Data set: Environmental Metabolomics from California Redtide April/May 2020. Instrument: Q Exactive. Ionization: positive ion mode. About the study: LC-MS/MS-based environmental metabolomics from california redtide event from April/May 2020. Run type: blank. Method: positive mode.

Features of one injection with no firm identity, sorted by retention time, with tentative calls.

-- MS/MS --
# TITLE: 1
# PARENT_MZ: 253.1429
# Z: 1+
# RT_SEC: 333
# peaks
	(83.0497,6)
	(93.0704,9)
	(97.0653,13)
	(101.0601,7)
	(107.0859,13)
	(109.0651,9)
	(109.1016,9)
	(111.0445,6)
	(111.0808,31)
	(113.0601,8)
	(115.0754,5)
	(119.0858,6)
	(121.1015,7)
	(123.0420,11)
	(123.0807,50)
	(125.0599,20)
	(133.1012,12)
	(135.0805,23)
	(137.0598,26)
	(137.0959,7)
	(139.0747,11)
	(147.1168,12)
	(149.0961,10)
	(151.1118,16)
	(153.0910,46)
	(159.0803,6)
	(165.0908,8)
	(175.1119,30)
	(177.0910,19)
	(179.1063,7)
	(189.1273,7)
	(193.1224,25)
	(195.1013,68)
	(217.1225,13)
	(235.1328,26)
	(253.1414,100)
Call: Precursor loses H2O to 235.1328, 2 H2O to 217.1225, C2H4O2 to 193.1224, C6H10O4 to 107.0859. Low-mass fragments fit 151.1118 C10H15O+, 147.1168 C11H15+, 135.0805 C9H11O+, 133.1012 C10H13+, 125.0599 C7H9O2+, 119.0858 C9H11+, 115.0754 C6H11O2+, 113.0601 C6H9O2+, 111.0808 C7H11O+, 111.0445 C6H7O2+, 109.1016 C8H13+, 109.0651 C7H9O+, 107.0859 C8H11+, 101.0601 C5H9O2+, 97.0653 C6H9O+, 93.0704 C7H9+, 83.0497 C5H7O+. No formula scored well. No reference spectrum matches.

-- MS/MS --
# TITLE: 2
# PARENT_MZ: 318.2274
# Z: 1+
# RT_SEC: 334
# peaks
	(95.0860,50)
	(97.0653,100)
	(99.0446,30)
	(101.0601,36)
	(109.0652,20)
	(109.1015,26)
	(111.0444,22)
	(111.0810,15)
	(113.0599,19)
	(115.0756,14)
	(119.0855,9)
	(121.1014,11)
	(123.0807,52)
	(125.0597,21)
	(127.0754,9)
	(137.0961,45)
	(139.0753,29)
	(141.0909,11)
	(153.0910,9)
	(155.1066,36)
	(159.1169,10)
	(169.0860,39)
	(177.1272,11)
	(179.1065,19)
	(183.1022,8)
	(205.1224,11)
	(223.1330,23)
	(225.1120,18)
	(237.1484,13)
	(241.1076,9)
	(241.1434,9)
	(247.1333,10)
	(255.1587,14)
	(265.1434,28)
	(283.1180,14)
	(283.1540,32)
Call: Likely formula C16H28O5 ([M+NH4]+, ion C16H32NO5+). This scan alone may not settle the call.
Peak formulas, by exact mass: 95.0860: C7H11+; 97.0653: C6H9O+; 99.0446: C5H7O2+; 101.0601: C5H9O2+; 109.0652: C7H9O+; 109.1015: C8H13+; 111.0444: C6H7O2+; 111.0810: C7H11O+; 113.0599: C6H9O2+; 115.0756: C6H11O2+; 119.0855: C9H11+; 125.0597: C7H9O2+; 127.0754: C7H11O2+; 139.0753: C8H11O2+; 141.0909: C8H13O2+; 153.0910: C9H13O2+; 155.1066: C9H15O2+; 159.1169: C12H15+; 169.0860: C9H13O3+; 205.1224: C13H17O2+; 223.1330: C13H19O3+; 237.1484: C14H21O3+; 241.1434: C13H21O4+

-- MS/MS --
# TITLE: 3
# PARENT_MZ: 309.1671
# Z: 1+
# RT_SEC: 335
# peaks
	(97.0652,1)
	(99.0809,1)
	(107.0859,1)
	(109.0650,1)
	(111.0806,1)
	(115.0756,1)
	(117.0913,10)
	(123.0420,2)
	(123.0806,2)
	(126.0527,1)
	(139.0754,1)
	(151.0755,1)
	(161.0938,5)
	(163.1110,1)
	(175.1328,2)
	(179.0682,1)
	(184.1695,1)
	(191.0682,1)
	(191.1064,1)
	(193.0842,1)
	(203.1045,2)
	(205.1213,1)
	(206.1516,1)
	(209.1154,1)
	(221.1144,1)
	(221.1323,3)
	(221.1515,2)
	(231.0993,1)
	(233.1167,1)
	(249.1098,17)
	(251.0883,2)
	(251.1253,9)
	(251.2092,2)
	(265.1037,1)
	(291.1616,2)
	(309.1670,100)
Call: Low-mass fragments fit 117.0913 C6H13O2+, 115.0756 C6H11O2+, 111.0806 C7H11O+, 109.0650 C7H9O+, 107.0859 C8H11+, 97.0652 C6H9O+. Formula candidates: C15H26NaO5+ (68% of fragment height). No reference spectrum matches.
